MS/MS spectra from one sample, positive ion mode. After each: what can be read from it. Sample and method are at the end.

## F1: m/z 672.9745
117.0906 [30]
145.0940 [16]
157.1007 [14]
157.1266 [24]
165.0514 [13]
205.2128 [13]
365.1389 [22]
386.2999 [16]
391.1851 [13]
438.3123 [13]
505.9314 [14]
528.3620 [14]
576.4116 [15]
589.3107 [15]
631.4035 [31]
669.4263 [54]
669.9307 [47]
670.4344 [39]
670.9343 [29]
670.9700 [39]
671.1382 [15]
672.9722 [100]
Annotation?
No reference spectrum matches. No confident formula. By mass alone: 157.1007 C12H13+. RT = 8.8 min

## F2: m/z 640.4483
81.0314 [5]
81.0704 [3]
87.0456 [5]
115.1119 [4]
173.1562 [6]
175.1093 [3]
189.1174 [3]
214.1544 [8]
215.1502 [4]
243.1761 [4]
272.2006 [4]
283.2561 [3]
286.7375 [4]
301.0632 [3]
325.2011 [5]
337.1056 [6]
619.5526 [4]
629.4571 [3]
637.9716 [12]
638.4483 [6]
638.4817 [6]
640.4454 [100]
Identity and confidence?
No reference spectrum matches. No confident formula. By mass alone: 115.1119 C7H15O+, 81.0704 C6H9+. RT = 8.9 min

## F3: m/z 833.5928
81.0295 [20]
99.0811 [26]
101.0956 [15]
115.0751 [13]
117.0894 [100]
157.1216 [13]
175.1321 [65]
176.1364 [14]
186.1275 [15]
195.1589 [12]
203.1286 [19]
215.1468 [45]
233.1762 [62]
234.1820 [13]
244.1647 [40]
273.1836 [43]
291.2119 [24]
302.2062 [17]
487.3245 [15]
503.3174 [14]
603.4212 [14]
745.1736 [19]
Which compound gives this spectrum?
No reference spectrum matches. No confident formula. By mass alone: 99.0811 C6H11O+. RT = 8.9 min

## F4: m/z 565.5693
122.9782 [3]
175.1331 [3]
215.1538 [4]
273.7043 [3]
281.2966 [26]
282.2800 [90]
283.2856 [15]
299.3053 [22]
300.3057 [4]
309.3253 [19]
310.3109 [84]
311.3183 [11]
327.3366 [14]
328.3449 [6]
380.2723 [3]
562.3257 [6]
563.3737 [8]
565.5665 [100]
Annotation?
Likely N-[2-(hexadecanoylamino)ethyl]octadecanamide, CCCCCCCCCCCCCCCCCC(=O)NCCNC(=O)CCCCCCCCCCCCCCC or a close isomer (C36H72N2O2, [M+H]+). Estimated probability 0.72. RT = 8.9 min.
Assigned peaks: 282.2800 C18H36NO+; 299.3053 C18H39N2O+; 309.3253 C20H41N2+; 310.3109 C20H40NO+; 327.3366 C20H43N2O+; 565.5665 C36H73N2O2+ (precursor)
Candidates for C36H72N2O2 [M+H]+, with the chance of each: N-[2-(hexadecanoylamino)ethyl]octadecanamide, CCCCCCCCCCCCCCCCCC(=O)NCCNC(=O)CCCCCCCCCCCCCCC, p=0.72; not listed, p=0.28

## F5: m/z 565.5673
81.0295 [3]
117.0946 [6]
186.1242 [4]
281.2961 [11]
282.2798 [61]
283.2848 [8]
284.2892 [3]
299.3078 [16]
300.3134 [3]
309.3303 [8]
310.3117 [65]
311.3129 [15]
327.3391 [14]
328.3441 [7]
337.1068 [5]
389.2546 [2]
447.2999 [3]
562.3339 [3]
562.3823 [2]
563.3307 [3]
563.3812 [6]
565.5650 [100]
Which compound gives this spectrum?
Likely N-[2-(hexadecanoylamino)ethyl]octadecanamide, CCCCCCCCCCCCCCCCCC(=O)NCCNC(=O)CCCCCCCCCCCCCCC or a close isomer (C36H72N2O2, [M+H]+). This scan alone may not settle the call. Estimated probability 0.71. RT = 8.9 min.
Assigned peaks: 281.2961 C18H37N2+; 282.2798 C18H36NO+; 310.3117 C20H40NO+; 565.5650 C36H73N2O2+ (precursor)
Candidates for C36H72N2O2 [M+H]+, with the chance of each: N-[2-(hexadecanoylamino)ethyl]octadecanamide, CCCCCCCCCCCCCCCCCC(=O)NCCNC(=O)CCCCCCCCCCCCCCC, p=0.71; not listed, p=0.29

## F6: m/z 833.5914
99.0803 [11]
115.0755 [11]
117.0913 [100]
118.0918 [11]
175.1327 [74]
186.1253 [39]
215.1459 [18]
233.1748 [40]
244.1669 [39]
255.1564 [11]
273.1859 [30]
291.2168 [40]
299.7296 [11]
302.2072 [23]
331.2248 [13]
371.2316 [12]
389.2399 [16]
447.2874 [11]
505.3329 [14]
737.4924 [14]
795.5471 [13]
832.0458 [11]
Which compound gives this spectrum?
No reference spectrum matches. No confident formula. By mass alone: 117.0913 C6H13O2+, 115.0755 C6H11O2+. RT = 8.9 min

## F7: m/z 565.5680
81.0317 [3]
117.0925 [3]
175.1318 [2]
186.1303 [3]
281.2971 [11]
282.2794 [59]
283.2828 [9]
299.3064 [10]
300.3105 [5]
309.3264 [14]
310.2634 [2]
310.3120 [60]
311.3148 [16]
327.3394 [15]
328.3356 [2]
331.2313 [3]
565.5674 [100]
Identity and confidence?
Composition C36H73N2O2+; not identified further. This scan alone may not settle the call. RT = 8.9 min

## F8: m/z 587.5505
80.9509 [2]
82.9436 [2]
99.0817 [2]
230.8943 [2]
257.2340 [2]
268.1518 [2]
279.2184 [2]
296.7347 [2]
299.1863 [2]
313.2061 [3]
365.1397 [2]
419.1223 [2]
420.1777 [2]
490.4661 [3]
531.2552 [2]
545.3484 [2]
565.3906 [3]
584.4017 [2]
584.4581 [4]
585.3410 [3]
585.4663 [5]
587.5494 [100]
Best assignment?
Tentative composition C36H72N2NaO2+. This ion alone may not settle the call. RT = 8.9 min

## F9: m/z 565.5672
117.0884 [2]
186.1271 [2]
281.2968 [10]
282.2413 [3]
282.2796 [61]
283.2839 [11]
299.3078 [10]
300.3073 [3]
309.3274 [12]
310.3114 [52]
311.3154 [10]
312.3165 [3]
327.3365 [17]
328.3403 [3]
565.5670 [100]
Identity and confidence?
Likely N-[2-(hexadecanoylamino)ethyl]octadecanamide, CCCCCCCCCCCCCCCCCC(=O)NCCNC(=O)CCCCCCCCCCCCCCC or a close isomer (C36H72N2O2, [M+H]+). Likely class: Fatty Acyls. This scan alone may not settle the call. Estimated probability 0.74. RT = 8.9 min.
Assigned peaks: 282.2413 C17H32NO2+; 282.2796 C18H36NO+; 309.3274 C20H41N2+; 310.3114 C20H40NO+; 327.3365 C20H43N2O+; 565.5670 C36H73N2O2+ (precursor)
Candidates for C36H72N2O2 [M+H]+, with the chance of each: N-[2-(hexadecanoylamino)ethyl]octadecanamide, CCCCCCCCCCCCCCCCCC(=O)NCCNC(=O)CCCCCCCCCCCCCCC, p=0.74; not listed, p=0.26

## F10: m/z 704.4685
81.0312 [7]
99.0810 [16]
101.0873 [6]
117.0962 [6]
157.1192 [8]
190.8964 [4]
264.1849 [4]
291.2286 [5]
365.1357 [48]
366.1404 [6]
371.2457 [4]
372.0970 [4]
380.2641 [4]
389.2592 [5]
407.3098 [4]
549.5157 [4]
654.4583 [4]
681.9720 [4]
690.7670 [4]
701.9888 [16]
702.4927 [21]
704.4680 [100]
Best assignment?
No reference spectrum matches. No confident formula. By mass alone: 99.0810 C6H11O+. RT = 8.9 min

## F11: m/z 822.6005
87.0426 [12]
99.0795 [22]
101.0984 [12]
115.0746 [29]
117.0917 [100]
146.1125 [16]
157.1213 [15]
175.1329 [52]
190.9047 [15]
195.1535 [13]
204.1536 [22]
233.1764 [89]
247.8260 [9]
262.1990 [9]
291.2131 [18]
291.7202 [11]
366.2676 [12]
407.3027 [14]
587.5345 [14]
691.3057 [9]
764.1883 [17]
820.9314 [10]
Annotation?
Tentative composition C47H85NO8P+. Estimated probability 0.59. RT = 9.0 min.
Assigned peaks: 99.0795 C6H11O+; 115.0746 C6H11O2+; 117.0917 C6H13O2+; 157.1213 C9H17O2+; 175.1329 C9H19O3+; 233.1764 C15H23NO+•; 407.3027 C24H41NO4+•

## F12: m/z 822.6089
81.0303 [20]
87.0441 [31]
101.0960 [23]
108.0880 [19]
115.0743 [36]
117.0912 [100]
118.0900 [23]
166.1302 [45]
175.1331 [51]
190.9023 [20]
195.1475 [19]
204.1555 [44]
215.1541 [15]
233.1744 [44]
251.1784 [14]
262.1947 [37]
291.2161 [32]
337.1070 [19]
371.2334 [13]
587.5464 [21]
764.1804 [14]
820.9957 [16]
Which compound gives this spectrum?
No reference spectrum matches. No confident formula. By mass alone: 117.0912 C6H13O2+, 87.0441 C4H7O2+. RT = 9.0 min

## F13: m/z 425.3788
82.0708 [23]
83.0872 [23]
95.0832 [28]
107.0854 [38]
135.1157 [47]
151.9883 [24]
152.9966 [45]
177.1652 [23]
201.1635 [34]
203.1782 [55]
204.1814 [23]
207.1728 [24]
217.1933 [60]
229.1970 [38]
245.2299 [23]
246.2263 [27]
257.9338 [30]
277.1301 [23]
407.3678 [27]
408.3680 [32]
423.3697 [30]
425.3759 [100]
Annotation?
Tentative composition C30H49O+. Some main peaks are unassigned, so the spectrum may be mixed. RT = 9.0 min

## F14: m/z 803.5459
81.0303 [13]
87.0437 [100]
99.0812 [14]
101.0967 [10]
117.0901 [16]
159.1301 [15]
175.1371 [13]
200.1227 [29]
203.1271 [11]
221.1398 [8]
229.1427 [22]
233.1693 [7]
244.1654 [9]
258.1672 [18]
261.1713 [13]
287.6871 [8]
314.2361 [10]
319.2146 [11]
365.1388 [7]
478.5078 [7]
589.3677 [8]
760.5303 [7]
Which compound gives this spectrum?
Tentative composition C48H76NaO8+. This scan alone may not settle the call. Estimated probability 0.74. RT = 9.0 min.
Assigned peaks: 81.0303 C3H6NaO+; 87.0437 C4H7O2+; 99.0812 C6H11O+; 101.0967 C6H13O+; 117.0901 C6H13O2+; 203.1271 C10H19O4+; 229.1427 C12H21O4+; 365.1388 C22H21O5+; 589.3677 C32H54NaO8+

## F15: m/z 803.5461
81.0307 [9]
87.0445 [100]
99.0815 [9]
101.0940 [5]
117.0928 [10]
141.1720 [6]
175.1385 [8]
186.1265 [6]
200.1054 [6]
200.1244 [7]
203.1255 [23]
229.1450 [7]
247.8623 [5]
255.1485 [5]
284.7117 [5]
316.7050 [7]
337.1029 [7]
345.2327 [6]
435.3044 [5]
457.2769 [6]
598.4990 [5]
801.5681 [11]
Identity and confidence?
Tentative composition C48H76NaO8+. This scan alone may not settle the call. Estimated probability 0.74. RT = 9.0 min.
Assigned peaks: 81.0307 C3H6NaO+; 87.0445 C4H7O2+; 337.1029 C18H18NaO5+; 435.3044 C33H39+

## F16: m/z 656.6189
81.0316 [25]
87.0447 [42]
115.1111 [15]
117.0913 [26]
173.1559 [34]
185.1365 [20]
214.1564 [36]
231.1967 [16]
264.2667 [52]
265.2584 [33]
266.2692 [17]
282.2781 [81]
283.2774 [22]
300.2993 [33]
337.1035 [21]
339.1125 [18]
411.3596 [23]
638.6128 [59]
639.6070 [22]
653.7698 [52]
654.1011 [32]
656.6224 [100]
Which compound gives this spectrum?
Tentatively the lipid Cer 40:0;O4 (C40H81NO5, [M+H]+). RT = 9.0 min

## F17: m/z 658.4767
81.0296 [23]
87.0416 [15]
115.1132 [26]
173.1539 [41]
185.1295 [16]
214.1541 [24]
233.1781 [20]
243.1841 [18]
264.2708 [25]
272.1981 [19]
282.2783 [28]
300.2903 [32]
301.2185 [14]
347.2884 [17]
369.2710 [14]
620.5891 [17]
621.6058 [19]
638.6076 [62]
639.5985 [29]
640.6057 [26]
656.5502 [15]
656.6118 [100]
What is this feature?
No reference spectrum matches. No confident formula. By mass alone: 173.1539 C10H21O2+. RT = 9.1 min

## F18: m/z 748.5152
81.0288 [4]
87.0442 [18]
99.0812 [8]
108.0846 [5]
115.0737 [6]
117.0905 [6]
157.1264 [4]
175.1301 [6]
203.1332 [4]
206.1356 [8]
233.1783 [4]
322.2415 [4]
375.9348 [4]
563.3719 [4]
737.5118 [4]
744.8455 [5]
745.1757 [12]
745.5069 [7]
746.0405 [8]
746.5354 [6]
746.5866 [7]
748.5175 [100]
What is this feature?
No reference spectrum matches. No confident formula. By mass alone: 99.0812 C6H11O+, 87.0442 C4H7O2+. RT = 9.1 min

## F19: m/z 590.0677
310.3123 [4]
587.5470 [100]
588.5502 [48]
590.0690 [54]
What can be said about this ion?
Likely inorganic or metal-containing ion. This scan alone may not settle the call. Estimated probability 0.78. RT = 9.1 min

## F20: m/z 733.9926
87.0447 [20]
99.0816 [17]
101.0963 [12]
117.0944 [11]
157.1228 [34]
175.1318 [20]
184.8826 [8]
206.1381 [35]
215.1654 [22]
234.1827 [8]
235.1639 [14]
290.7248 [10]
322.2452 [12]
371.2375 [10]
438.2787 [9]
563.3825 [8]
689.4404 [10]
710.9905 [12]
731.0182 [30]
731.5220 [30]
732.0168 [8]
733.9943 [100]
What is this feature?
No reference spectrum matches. No confident formula. By mass alone: 157.1228 C9H17O2+, 101.0963 C6H13O+, 87.0447 C4H7O2+. RT = 9.1 min

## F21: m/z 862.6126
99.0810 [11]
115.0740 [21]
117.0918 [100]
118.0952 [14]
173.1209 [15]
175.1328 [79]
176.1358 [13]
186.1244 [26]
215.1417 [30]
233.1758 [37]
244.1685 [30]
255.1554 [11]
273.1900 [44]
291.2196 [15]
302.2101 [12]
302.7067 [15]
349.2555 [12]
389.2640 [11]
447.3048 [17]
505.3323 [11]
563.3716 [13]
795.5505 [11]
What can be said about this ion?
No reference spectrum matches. No confident formula. By mass alone: 117.0918 C6H13O2+, 99.0810 C6H11O+. RT = 9.1 min

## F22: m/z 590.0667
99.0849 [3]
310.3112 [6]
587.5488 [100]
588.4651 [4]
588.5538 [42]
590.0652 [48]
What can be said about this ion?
Likely inorganic or metal-containing ion. This scan alone may not settle the call. Estimated probability 0.78. RT = 9.1 min

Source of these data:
Organism or sample type: Homo sapiens
Instrument: maXis
Material: feces
Study: Danone fermentation study
